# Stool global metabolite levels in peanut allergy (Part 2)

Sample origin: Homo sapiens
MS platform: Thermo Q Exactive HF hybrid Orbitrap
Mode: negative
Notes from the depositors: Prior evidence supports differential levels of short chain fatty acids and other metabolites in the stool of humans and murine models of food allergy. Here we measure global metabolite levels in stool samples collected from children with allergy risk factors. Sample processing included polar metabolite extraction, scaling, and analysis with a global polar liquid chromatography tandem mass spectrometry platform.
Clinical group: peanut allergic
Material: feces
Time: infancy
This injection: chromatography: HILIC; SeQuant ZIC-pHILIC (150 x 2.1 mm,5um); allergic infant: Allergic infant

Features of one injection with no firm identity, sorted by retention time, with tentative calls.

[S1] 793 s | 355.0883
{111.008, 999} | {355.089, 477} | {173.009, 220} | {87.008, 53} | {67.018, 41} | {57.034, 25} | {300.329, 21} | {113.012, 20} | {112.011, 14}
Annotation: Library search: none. Ranked ion formulas (unconfirmed): C13H15N4O8-, score 0.09.

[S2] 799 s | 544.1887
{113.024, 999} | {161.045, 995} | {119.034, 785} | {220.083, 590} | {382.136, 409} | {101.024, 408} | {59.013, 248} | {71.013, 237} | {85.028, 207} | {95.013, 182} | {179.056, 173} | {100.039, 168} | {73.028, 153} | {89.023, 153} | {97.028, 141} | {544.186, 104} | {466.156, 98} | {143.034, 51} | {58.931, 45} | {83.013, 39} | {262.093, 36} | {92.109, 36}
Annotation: Composition C20H34NO16-; not identified further.

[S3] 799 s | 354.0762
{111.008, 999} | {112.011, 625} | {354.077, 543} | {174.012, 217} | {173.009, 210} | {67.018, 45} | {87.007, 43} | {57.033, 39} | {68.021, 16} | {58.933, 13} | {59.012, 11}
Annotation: Tentative composition C12H17O12-. The selected precursor is its M+1 isotope peak.

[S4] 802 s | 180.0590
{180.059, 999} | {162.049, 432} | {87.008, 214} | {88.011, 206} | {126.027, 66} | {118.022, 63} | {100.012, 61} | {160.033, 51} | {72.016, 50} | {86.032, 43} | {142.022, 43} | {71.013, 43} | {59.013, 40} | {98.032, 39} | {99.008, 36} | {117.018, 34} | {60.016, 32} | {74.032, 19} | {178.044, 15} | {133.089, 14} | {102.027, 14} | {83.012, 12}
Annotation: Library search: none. Formula: undetermined. Losses from the precursor: H2O to 162.049, 3 H2O to 126.027.

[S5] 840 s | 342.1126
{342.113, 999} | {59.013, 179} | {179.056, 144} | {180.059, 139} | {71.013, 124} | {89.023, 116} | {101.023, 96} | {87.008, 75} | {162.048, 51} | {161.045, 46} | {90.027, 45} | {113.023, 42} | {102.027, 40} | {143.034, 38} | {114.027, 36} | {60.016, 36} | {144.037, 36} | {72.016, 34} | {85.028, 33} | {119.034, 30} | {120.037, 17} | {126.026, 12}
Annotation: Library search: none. Ranked ion formulas (unconfirmed): C14H20N3O5S-, score 0.26. Losses from the precursor: C6H10O5 to 180.059, C6H12O6 to 162.048.

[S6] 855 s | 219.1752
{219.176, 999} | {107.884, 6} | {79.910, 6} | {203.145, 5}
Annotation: Tentative composition C15H23O-.

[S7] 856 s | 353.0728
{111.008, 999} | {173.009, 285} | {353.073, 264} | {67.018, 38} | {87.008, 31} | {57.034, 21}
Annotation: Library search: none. Ranked ion formulas (unconfirmed): C13H13N4O8-, score 0.08. Losses from the precursor: C6H12O6 to 173.009.

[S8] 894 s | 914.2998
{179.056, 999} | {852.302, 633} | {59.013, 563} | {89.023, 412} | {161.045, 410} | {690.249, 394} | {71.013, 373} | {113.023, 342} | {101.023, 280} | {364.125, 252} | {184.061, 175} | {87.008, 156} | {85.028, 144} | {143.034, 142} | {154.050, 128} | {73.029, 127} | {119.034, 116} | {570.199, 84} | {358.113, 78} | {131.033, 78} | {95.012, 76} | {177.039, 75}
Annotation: Tentative composition C33H56NO28-.
Annotated peaks: 87.008 C3H3O3-; 143.034 C6H7O4-; 154.050 C7H8NO3-; 161.045 C6H9O5-; 179.056 C6H11O6-; 184.061 C8H10NO4-; 364.125 C14H22NO10-; 690.249 C26H44NO20-; 852.302 C32H54NO25- (loss of CH2O3)

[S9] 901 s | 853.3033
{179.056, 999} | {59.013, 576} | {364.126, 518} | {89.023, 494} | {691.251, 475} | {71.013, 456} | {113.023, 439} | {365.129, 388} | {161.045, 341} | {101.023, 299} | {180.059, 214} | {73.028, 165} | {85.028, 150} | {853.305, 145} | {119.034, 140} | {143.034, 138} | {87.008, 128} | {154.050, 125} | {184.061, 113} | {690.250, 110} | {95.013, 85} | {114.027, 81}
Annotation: Likely formula C32H55NO25 ([M-H]-, ion C32H54NO25-). The selected precursor is its M+1 isotope peak.

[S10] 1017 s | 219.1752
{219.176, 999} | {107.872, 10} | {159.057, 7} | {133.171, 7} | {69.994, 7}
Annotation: Tentative composition C15H23O-.
